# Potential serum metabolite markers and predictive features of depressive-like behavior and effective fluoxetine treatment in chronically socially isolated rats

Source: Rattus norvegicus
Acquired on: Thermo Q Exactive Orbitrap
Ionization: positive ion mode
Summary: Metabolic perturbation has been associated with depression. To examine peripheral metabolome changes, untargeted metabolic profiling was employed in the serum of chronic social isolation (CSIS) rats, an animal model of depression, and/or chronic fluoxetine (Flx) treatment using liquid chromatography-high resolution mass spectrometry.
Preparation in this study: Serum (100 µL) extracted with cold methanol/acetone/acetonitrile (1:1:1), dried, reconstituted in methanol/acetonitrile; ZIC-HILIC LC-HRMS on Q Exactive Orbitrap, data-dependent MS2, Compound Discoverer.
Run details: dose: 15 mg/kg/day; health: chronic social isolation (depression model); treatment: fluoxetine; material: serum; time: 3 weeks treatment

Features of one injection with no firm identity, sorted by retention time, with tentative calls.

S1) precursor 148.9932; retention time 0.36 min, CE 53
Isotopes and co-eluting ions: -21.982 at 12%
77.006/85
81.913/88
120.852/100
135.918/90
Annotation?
Reads as inorganic or metal-containing ion.

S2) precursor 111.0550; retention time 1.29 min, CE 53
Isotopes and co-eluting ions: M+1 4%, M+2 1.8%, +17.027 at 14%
69.045/95 <C3H5N2+ loss of C2H2O>
86.009/11
93.045/100 <C5H5N2+ loss of H2O>
94.041/13
111.056/82 <precursor>
What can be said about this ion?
C5H7N2O+; most likely C5H6N2O as [M+H]+. No structure assigned.
Chance of each structure for C5H6N2O [M+H]+: 1-Acetylimidazole, CC(=O)n1ccnc1 (0.34); 1-(1H-pyrazol-4-yl)ethanone, CC(=O)c1cn[nH]c1 (0.05); 1-(1H-pyrazol-5-yl)ethanone, CC(=O)c1ccn[nH]1 (0.04); other (0.57)

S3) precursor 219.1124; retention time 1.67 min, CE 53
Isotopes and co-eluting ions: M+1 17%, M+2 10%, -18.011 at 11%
54.914/12
79.054/16 <C6H7+>
102.995/14
105.070/27 <C8H9+>
115.055/56 <C9H7+>
117.058/30 <C8H7N+•>
160.076/100 <C10H10NO+ loss of C2H5NO>
177.196/15
What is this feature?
Tentatively N-Acetylserotonin, CC(=O)NCCc1c[nH]c2ccc(O)cc12 (C12H14N2O2, [M+H]+).
Chance of each structure for C12H14N2O2 [M+H]+: N-Acetylserotonin, CC(=O)NCCc1c[nH]c2ccc(O)cc12 (0.50); other (0.50)

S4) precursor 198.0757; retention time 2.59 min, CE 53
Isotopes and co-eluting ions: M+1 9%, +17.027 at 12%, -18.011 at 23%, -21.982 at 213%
53.039/27 <C4H5+>
79.054/100 <C6H7+>
106.065/54 <C7H8N+ loss of C2H4O4>
110.849/28
134.060/46 <C8H8NO+ loss of CH2O2 + H2O>
152.071/90 <C8H10NO2+ loss of CH2O2>
180.905/35
198.076/77 <precursor>
Identity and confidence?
C9H12NO4+; most likely C9H11NO4 as [M+H]+. No structure assigned.
Chance of each structure for C9H11NO4 [M+H]+: dopa, NC(Cc1ccc(O)c(O)c1)C(=O)O (0.07); 2-(4-hydroxy-3,5-dimethyl-6-oxo-1H-pyridin-2-yl)acetic acid, Cc1c(O)nc(CC(=O)O)c(C)c1O (0.05); CC=C1C=C(C(=O)O)NC(C(=O)O)C1 (in silico) (0.04); other (0.84)

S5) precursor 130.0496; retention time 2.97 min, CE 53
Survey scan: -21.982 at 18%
56.050/16 <C3H6N+ loss of C2H2O3>
57.070/5
63.023/11
67.047/5
72.882/6
79.041/5
84.045/100 <C4H6NO+ loss of CH2O2>
84.081/15
89.039/25
115.055/30
128.063/13
130.051/7 <precursor>
What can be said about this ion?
C5H8NO3+; most likely C5H7NO3 as [M+H]+. No structure assigned.
Chance of each structure for C5H7NO3 [M+H]+: Pyroglutamic acid, O=C1CCC(C(=O)O)N1 (0.20); 4-Oxoproline, O=C1CNC(C(=O)O)C1 (0.04); [(2R)-5-oxopyrrolidin-2-yl] formate, O=COC1CCC(=O)N1 (0.03); other (0.73)

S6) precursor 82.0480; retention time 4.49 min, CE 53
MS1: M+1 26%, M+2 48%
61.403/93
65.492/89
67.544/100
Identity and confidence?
The ion is C4H5N2+. The selected precursor is its M+1 isotope peak.

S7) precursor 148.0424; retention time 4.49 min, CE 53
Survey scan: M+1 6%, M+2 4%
52.929/16
58.996/100 <C2H3S+ loss of C3H7NO2>
64.928/28
70.979/18
85.011/25 <C4H5S+ loss of CH5NO2>
86.990/19 <C3H3OS+ loss of C2H7NO>
91.951/33
Best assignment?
The ion is C5H10NO2S+. A better scan would help confirm this.

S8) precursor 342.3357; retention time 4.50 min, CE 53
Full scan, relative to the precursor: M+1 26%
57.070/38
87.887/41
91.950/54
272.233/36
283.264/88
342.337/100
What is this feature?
Ion formula probably C21H44NO2+.
